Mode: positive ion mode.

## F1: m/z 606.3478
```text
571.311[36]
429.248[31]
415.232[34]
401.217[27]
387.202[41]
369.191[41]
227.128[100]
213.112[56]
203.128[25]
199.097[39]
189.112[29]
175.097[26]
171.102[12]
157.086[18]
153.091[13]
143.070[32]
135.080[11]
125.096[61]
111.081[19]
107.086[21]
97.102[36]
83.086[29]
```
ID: Ion formula probably C29H52NO12+. RT 9.8 min.
Assigned peaks: m/z 83.086 C6H11+; m/z 97.102 C7H13+; m/z 107.086 C8H11+; m/z 111.081 C7H11O+; m/z 125.096 C8H13O+; m/z 135.080 C9H11O+; m/z 143.070 C7H11O3+; m/z 153.091 C9H13O2+; m/z 157.086 C8H13O3+; m/z 171.102 C9H15O3+; m/z 175.097 C8H15O4+; m/z 189.112 C9H17O4+; m/z 199.097 C10H15O4+; m/z 203.128 C10H19O4+; m/z 213.112 C11H17O4+; m/z 227.128 C12H19O4+; m/z 369.191 C19H29O7+; m/z 387.202 C19H31O8+; m/z 401.217 C20H33O8+; m/z 429.248 C22H37O8+; m/z 571.311 C29H47O11+ (H2O + NH3 lost)

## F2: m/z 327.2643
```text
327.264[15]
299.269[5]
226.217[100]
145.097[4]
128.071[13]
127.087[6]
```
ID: Ion formula probably C18H35N2O3+. This scan alone may not settle the call. RT 9.9 min.
Assigned peaks: m/z 127.087 C6H11N2O+; m/z 128.071 C6H10NO2+; m/z 226.217 C14H28NO+; m/z 299.269 C17H35N2O2+ (CO lost); m/z 327.264 precursor

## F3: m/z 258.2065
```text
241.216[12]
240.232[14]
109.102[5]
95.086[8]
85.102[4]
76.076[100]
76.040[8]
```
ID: Likely N-Lauroylglycine, CCCCCCCCCCCC(=O)NCC(=O)O or a close isomer (C14H27NO3, [M+H]+). RT 9.9 min.
Assigned peaks: m/z 76.040 C2H6NO2+; m/z 76.076 C3H10NO+; m/z 95.086 C7H11+; m/z 109.102 C8H13+
Chance of each structure for C14H27NO3 [M+H]+: N-Lauroylglycine, CCCCCCCCCCCC(=O)NCC(=O)O 77%; not listed 23%

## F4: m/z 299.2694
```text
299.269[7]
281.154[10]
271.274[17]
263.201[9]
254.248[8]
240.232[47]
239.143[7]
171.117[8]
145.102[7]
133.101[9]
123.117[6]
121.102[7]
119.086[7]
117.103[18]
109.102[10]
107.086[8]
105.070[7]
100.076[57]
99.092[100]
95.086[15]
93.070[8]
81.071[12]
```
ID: Likely formula C17H34N2O2 ([M+H]+, ion C17H35N2O2+). RT 9.9 min.
Assigned peaks: m/z 81.071 C6H9+; m/z 93.070 C7H9+; m/z 95.086 C7H11+; m/z 99.092 C5H11N2+; m/z 100.076 C5H10NO+; m/z 105.070 C8H9+; m/z 107.086 C8H11+; m/z 109.102 C8H13+; m/z 117.103 C5H13N2O+; m/z 119.086 C9H11+; m/z 121.102 C9H13+; m/z 123.117 C9H15+; m/z 133.101 C10H13+; m/z 240.232 C15H30NO+ (C2H5NO lost); m/z 254.248 C16H32NO+ (CH3NO lost); m/z 271.274 C16H35N2O+ (CO lost); m/z 299.269 precursor

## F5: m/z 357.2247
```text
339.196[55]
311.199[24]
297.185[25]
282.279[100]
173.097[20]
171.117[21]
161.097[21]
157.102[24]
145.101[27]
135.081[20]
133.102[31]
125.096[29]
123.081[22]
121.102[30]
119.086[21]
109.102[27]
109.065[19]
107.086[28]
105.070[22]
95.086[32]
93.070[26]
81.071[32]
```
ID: Small ions: 171.117 C13H15+, 157.102 C12H13+, 135.081 C9H11O+, 133.102 C10H13+, 125.096 C8H13O+, 123.081 C8H11O+, 121.102 C9H13+, 119.086 C9H11+, 109.102 C8H13+, 109.065 C7H9O+, 107.086 C8H11+, 105.070 C8H9+, 95.086 C7H11+, 93.070 C7H9+, 81.071 C6H9+. RT 10.1 min.

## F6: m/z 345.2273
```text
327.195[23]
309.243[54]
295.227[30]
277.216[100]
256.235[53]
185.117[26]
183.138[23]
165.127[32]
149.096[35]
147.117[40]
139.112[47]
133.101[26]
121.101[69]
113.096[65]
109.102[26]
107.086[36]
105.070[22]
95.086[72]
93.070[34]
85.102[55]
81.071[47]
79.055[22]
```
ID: Likely formula C18H32O6 ([M+H]+, ion C18H33O6+). RT 10.1 min.
Assigned peaks: m/z 79.055 C6H7+; m/z 81.071 C6H9+; m/z 85.102 C6H13+; m/z 93.070 C7H9+; m/z 95.086 C7H11+; m/z 105.070 C8H9+; m/z 107.086 C8H11+; m/z 109.102 C8H13+; m/z 113.096 C7H13O+; m/z 121.101 C9H13+; m/z 133.101 C10H13+; m/z 139.112 C9H15O+; m/z 147.117 C11H15+; m/z 149.096 C10H13O+; m/z 165.127 C11H17O+; m/z 183.138 C11H19O2+; m/z 185.117 C10H17O3+

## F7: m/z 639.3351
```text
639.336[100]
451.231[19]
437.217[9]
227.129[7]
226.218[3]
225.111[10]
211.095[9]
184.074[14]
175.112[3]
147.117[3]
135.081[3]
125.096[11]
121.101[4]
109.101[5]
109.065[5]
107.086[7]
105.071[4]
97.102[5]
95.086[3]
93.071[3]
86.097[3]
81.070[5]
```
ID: Small ions: 147.117 C11H15+, 135.081 C9H11O+, 125.096 C8H13O+, 121.101 C9H13+, 109.101 C8H13+, 109.065 C7H9O+, 107.086 C8H11+, 105.071 C8H9+, 95.086 C7H11+, 86.097 C5H12N+, 81.070 C6H9+. RT 10.1 min.

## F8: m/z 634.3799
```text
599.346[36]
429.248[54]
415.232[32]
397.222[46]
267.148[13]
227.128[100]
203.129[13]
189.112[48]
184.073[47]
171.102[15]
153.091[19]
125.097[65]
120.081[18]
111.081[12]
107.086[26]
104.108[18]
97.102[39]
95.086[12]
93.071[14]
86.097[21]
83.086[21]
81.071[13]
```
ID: Mass differences fit H2O + NH3 to 599.346. Ranked ion formulas (unconfirmed): C31H56NO12+ (score 0.58, explains 76%). Assuming C31H56NO12+: fragment formulas: 599.346 C31H51O11+, 429.248 C22H37O8+, 397.222 C21H33O7+, 227.128 C12H19O4+, 203.129 C10H19O4+, 189.112 C9H17O4+, 171.102 C9H15O3+, 153.091 C9H13O2+, 125.097 C8H13O+, 111.081 C7H11O+, 107.086 C8H11+, 97.102 C7H13+, 95.086 C7H11+, 93.071 C7H9+, 83.086 C6H11+, 81.071 C6H9+. RT 10.1 min.

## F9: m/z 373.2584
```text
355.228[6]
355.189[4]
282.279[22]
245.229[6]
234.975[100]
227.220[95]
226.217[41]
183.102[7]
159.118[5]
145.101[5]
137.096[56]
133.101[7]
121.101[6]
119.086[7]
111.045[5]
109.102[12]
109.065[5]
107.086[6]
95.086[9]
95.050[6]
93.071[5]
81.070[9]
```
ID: Ion formula probably C20H37O6+. RT 10.1 min.

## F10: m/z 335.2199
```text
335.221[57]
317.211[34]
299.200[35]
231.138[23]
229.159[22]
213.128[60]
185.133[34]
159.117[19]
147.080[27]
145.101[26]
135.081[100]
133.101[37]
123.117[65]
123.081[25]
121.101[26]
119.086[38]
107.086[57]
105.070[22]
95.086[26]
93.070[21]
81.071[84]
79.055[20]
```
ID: Ion formula probably C18H32NaO4+. This ion alone may not settle the call. RT 10.1 min.
Assigned peaks: m/z 79.055 C6H7+; m/z 81.071 C6H9+; m/z 93.070 C7H9+; m/z 95.086 C7H11+; m/z 105.070 C8H9+; m/z 107.086 C8H11+; m/z 119.086 C9H11+; m/z 121.101 C9H13+; m/z 123.081 C8H11O+; m/z 123.117 C9H15+; m/z 133.101 C10H13+; m/z 135.081 C9H11O+; m/z 147.080 C10H11O+; m/z 159.117 C12H15+; m/z 229.159 C16H21O+; m/z 335.221 precursor

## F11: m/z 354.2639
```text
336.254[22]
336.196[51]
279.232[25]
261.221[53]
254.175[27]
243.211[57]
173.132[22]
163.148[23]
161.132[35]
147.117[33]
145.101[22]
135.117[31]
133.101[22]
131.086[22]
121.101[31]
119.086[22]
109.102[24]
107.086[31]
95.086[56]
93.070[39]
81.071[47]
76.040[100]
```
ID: Ion formula probably C20H36NO4+. This ion alone may not settle the call. RT 10.2 min.
Assigned peaks: m/z 76.040 C2H6NO2+; m/z 81.071 C6H9+; m/z 93.070 C7H9+; m/z 95.086 C7H11+; m/z 107.086 C8H11+; m/z 109.102 C8H13+; m/z 119.086 C9H11+; m/z 121.101 C9H13+; m/z 131.086 C10H11+; m/z 133.101 C10H13+; m/z 135.117 C10H15+; m/z 147.117 C11H15+; m/z 161.132 C12H17+; m/z 163.148 C12H19+; m/z 173.132 C13H17+; m/z 243.211 C18H27+; m/z 254.175 C14H24NO3+; m/z 261.221 C18H29O+ (C2H7NO3 lost); m/z 279.232 C18H31O2+ (C2H5NO2 lost); m/z 336.254 C20H34NO3+ (H2O lost)

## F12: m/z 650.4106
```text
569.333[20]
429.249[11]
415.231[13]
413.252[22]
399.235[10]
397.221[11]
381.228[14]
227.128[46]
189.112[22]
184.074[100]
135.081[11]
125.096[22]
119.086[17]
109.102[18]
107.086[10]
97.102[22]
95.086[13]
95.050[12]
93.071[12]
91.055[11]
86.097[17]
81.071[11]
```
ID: Small ions: 135.081 C9H11O+, 125.096 C8H13O+, 119.086 C9H11+, 109.102 C8H13+, 107.086 C8H11+, 97.102 C7H13+, 95.086 C7H11+, 95.050 C6H7O+, 91.055 C7H7+, 86.097 C5H12N+. RT 10.2 min.

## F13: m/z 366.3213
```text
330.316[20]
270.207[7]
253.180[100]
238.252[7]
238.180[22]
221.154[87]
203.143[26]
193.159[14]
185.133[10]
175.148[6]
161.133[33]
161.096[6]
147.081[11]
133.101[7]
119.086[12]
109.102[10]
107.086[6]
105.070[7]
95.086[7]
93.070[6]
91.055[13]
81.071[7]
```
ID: Ion formula C19H44NO5+; adduct and structure open. This scan alone may not settle the call. Much of the strong signal is not assigned to this ion. RT 10.2 min.

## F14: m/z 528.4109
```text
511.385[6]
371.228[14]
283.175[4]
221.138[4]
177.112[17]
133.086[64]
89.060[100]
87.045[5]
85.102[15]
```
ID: [M+NH4]+ of C26H54O9; a weak lead is CCCCCCCCCCOCCOCCOCCOCCOCCOCCOCCOCCO or something close to it. RT 10.3 min.
Assigned peaks: m/z 85.102 C6H13+; m/z 87.045 C4H7O2+; m/z 89.060 C4H9O2+; m/z 133.086 C6H13O3+; m/z 177.112 C8H17O4+; m/z 371.228 C16H35O9+; m/z 511.385 C26H55O9+ (NH3 lost)
Chance of each structure for C26H54O9 [M+NH4]+: CCCCCCCCCCOCCOCCOCCOCCOCCOCCOCCOCCO 69%; not listed 31%

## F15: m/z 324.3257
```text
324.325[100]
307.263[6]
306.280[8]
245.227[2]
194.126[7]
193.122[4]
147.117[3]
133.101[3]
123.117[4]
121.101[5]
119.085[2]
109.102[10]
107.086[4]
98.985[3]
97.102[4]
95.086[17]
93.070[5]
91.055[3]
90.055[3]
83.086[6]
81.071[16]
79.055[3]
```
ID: Ranked ion formulas (unconfirmed): C21H42NO+ (score 0.64, explains 67%). The first would be C21H41NO as [M+H]+. Assuming C21H42NO+: main product ions: 147.117 C11H15+, 133.101 C10H13+, 123.117 C9H15+, 121.101 C9H13+, 119.085 C9H11+, 109.102 C8H13+, 107.086 C8H11+, 97.102 C7H13+, 95.086 C7H11+, 93.070 C7H9+, 91.055 C7H7+, 83.086 C6H11+, 81.071 C6H9+, 79.055 C6H7+. RT 10.7 min.

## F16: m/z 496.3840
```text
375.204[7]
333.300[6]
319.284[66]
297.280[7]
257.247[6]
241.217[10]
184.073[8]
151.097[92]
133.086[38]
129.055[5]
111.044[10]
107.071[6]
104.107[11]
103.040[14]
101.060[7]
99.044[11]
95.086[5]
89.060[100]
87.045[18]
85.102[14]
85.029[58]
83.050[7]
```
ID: Ion formula probably C25H54NO8+. RT 10.8 min.
Assigned peaks: m/z 83.050 C5H7O+; m/z 85.029 C4H5O2+; m/z 85.102 C6H13+; m/z 87.045 C4H7O2+; m/z 89.060 C4H9O2+; m/z 95.086 C7H11+; m/z 99.044 C5H7O2+; m/z 101.060 C5H9O2+; m/z 103.040 C4H7O3+; m/z 107.071 C4H11O3+; m/z 111.044 C6H7O2+; m/z 129.055 C6H9O3+; m/z 133.086 C6H13O3+; m/z 151.097 C6H15O4+; m/z 241.217 C15H29O2+; m/z 257.247 C16H33O2+; m/z 319.284 C18H39O4+; m/z 333.300 C19H41O4+

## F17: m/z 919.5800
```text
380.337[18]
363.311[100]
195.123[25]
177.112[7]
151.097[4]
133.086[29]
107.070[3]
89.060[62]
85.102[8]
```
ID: Small ions: 133.086 C6H13O3+, 89.060 C4H9O2+. RT 11.0 min.

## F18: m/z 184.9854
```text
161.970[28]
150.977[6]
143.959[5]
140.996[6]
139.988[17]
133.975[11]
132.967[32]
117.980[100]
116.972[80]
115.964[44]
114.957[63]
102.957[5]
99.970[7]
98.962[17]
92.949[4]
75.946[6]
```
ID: Reads as inorganic or metal-containing ion. RT 11.2 min.

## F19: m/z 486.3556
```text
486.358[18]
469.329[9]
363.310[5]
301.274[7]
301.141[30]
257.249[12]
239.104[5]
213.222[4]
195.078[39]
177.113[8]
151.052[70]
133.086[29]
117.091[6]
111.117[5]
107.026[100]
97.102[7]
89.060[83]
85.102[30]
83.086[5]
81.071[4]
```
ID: [M+NH4]+ of C24H49ClO6; a weak lead is CCCCCCCCCCCCOCCOCCOCCOCCOCCOCCCl or something close to it. RT 11.3 min.
Assigned peaks: m/z 83.086 C6H11+; m/z 85.102 C6H13+; m/z 97.102 C7H13+; m/z 107.026 C4H8ClO+; m/z 111.117 C8H15+; m/z 117.091 C6H13O2+; m/z 151.052 C6H12ClO2+; m/z 195.078 C8H16ClO3+; m/z 239.104 C10H20ClO4+; m/z 257.249 C16H33O2+; m/z 363.310 C20H43O5+; m/z 469.329 C24H50ClO6+ (NH3 lost); m/z 486.358 precursor
Chance of each structure for C24H49ClO6 [M+NH4]+: CCCCCCCCCCCCOCCOCCOCCOCCOCCOCCCl 63%; not listed 37%

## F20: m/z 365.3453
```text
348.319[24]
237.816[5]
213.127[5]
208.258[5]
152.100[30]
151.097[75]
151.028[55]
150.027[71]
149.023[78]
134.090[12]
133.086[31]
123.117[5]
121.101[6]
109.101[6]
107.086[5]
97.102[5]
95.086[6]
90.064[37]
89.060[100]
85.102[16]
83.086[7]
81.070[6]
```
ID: Ion formula probably C20H46NO4+. What was isolated is the M+1 isotope of that ion. RT 11.3 min.

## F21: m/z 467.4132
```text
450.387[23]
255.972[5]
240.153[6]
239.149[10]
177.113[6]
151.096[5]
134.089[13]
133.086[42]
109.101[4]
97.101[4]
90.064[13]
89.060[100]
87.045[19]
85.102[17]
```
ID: Likely formula C25H52O6 ([M+NH4]+, ion C25H56NO6+). What was isolated is the M+1 isotope of that ion. RT 11.5 min.

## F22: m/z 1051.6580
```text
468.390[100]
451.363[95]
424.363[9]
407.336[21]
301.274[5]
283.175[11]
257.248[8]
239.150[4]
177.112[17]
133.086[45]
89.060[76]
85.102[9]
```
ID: Small ions: 133.086 C6H13O3+, 89.060 C4H9O2+, 85.102 C6H13+. RT 11.5 min.

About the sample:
Source given for the study: environmental samples
Instrument: Q Exactive
Preparation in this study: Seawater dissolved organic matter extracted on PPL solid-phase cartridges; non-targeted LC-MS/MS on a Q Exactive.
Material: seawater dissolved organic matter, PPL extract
Extract: PPL solid-phase extraction
Setting: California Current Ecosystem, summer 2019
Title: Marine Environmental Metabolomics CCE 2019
